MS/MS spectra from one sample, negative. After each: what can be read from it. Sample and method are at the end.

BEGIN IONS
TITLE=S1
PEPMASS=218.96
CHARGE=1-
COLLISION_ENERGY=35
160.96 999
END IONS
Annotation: The ion is C8H5Cl2O3-. It comes off at 44.6 min.

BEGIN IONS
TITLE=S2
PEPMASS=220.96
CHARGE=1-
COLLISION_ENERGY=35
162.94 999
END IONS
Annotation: Tentatively 2,4-Dichlorophenoxyacetic acid, O=C(O)COc1ccc(Cl)cc1Cl (C8H6Cl2O3, [M-H]-). The selected precursor is its M+2 isotope peak. Confidence 0.61. It comes off at 44.6 min.

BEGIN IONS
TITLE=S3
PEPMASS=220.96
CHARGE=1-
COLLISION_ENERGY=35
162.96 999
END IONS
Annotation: Best ion formula, uncertain: C8H5Cl2O3-. The selected precursor is its M+2 isotope peak. It comes off at 44.6 min.

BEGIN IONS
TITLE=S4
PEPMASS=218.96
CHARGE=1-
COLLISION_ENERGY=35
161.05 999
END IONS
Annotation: Best ion formula, uncertain: C8H5Cl2O3-. A better scan would help confirm this. It comes off at 44.6 min.

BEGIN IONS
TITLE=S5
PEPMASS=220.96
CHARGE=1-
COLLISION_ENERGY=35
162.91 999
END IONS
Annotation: Best ion formula, uncertain: C8H5Cl2O3-. The selected precursor is its M+2 isotope peak. It comes off at 44.6 min.

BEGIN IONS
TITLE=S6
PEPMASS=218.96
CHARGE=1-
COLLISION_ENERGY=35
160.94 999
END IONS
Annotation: The ion is C8H5Cl2O3-. A better scan would help confirm this. It comes off at 44.6 min.

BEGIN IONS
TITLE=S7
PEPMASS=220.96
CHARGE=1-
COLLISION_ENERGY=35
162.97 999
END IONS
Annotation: Best ion formula, uncertain: C8H5Cl2O3-. The selected precursor is its M+2 isotope peak. It comes off at 44.7 min.

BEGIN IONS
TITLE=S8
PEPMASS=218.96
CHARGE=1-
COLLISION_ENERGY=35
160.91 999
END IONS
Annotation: Best ion formula, uncertain: C8H5Cl2O3-. It comes off at 44.7 min.

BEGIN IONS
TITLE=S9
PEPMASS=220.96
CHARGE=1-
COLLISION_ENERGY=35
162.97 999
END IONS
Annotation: Best ion formula, uncertain: C8H5Cl2O3-. The selected precursor is its M+2 isotope peak. It comes off at 44.7 min.

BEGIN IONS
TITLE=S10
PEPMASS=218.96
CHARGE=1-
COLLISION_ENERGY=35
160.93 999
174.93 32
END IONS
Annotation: The ion is C8H5Cl2O3-. A better scan would help confirm this. It comes off at 44.7 min.

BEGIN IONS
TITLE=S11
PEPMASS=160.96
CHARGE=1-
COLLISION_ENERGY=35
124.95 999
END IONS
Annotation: The ion is C6H3Cl2O-. A better scan would help confirm this. It comes off at 44.7 min.

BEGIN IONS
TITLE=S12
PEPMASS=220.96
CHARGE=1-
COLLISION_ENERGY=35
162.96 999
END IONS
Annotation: The ion is C8H5Cl2O3-. The selected precursor is its M+2 isotope peak. It comes off at 44.7 min.

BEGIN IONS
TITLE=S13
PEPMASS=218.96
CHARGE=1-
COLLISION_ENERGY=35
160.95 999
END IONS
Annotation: Best ion formula, uncertain: C8H5Cl2O3-. It comes off at 44.7 min.

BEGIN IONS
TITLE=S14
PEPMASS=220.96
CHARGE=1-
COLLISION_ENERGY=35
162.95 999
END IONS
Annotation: Best ion formula, uncertain: C8H5Cl2O3-. The selected precursor is its M+2 isotope peak. It comes off at 44.7 min.

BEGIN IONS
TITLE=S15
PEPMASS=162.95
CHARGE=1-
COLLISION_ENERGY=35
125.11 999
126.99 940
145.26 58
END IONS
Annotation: Best ion formula, uncertain: C6H3Cl2O-. The selected precursor is its M+2 isotope peak. It comes off at 44.7 min.

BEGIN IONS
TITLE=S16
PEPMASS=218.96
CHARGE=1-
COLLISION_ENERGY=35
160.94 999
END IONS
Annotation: Best ion formula, uncertain: C8H5Cl2O3-. A better scan would help confirm this. It comes off at 44.8 min.

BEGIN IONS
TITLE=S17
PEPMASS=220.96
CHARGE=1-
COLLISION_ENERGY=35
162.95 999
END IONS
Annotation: The ion is C8H5Cl2O3-. The selected precursor is its M+2 isotope peak. It comes off at 44.8 min.

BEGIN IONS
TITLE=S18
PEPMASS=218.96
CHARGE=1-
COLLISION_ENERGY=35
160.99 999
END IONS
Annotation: Best ion formula, uncertain: C8H5Cl2O3-. A better scan would help confirm this. It comes off at 44.8 min.

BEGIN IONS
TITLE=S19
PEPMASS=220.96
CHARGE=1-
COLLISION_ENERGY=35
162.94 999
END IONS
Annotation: Best ion formula, uncertain: C8H5Cl2O3-. The selected precursor is its M+2 isotope peak. It comes off at 44.8 min.

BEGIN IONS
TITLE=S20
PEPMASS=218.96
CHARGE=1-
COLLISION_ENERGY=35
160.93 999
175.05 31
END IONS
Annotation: Best ion formula, uncertain: C8H5Cl2O3-. It comes off at 44.8 min.

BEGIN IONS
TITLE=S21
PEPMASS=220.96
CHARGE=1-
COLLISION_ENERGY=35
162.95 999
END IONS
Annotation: The ion is C8H5Cl2O3-. The selected precursor is its M+2 isotope peak. It comes off at 44.8 min.

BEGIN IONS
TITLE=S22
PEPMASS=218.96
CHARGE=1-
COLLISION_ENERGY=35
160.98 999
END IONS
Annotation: Best ion formula, uncertain: C8H5Cl2O3-. It comes off at 44.9 min.

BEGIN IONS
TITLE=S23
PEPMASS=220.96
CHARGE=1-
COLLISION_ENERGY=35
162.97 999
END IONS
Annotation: Tentatively 2,4-Dichlorophenoxyacetic acid, O=C(O)COc1ccc(Cl)cc1Cl (C8H6Cl2O3, [M-H]-). The selected precursor is its M+2 isotope peak. Confidence 0.67. It comes off at 44.9 min.

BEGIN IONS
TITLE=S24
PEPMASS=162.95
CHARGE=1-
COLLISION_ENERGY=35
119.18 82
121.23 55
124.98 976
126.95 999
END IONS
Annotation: Best ion formula, uncertain: C6H3Cl2O-. The selected precursor is its M+2 isotope peak. It comes off at 44.9 min.

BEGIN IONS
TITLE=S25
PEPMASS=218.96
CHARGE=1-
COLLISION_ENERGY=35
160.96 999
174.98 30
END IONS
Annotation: The ion is C8H5Cl2O3-. It comes off at 44.9 min.

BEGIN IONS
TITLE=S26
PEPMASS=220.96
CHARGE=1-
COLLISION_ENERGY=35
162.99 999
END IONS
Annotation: The ion is C8H5Cl2O3-. The selected precursor is its M+2 isotope peak. It comes off at 44.9 min.

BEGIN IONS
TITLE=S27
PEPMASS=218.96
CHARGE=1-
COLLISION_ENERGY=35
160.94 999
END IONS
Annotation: The ion is C8H5Cl2O3-. A better scan would help confirm this. It comes off at 44.9 min.

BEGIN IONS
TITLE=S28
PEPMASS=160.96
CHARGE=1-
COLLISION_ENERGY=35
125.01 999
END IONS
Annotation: The ion is C6H3Cl2O-. A better scan would help confirm this. It comes off at 44.9 min.

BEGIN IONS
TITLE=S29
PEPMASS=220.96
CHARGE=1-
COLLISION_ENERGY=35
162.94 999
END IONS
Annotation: Tentatively 2,4-Dichlorophenoxyacetic acid, O=C(O)COc1ccc(Cl)cc1Cl (C8H6Cl2O3, [M-H]-). The selected precursor is its M+2 isotope peak. Confidence 0.61. It comes off at 44.9 min.

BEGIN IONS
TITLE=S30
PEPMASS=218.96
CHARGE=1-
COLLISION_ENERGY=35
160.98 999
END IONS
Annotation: Best ion formula, uncertain: C8H5Cl2O3-. It comes off at 44.9 min.

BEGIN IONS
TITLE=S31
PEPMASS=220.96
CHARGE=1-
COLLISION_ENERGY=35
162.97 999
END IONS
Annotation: Best ion formula, uncertain: C8H5Cl2O3-. The selected precursor is its M+2 isotope peak. It comes off at 45.0 min.

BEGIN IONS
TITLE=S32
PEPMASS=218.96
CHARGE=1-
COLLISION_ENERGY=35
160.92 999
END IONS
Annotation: Best ion formula, uncertain: C8H5Cl2O3-. A better scan would help confirm this. It comes off at 45.0 min.

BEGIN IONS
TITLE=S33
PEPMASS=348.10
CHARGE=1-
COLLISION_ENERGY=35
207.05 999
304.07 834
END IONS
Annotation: Tentatively Ampicillin, CC1(C)SC2C(NC(=O)C(N)c3ccccc3)C(=O)N2C1C(=O)O or a related isomer (C16H19N3O4S, [M-H]-). Confidence 0.64. It comes off at 45.0 min.
Chance of each structure for C16H19N3O4S [M-H]-: Ampicillin, CC1(C)SC2C(NC(=O)C(N)c3ccccc3)C(=O)N2C1C(=O)O (32%) | Penicillin T, CC1(C)SC2C(NC(=O)Cc3ccc(N)cc3)C(=O)N2C1C(=O)O (5%) | none of these (63%)

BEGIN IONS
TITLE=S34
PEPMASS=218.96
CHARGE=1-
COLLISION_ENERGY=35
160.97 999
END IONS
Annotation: Best ion formula, uncertain: C8H5Cl2O3-. It comes off at 45.0 min.

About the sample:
Listed for the study as a whole: Jatropha curcas, blank sample
Instrument: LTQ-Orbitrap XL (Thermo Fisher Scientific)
This injection: tissue: fruit; dev stage: stage 1 (female flower-buds); organism: Jatropha curcas; isolate: KDRI2022_SE15_JC0001
Dataset: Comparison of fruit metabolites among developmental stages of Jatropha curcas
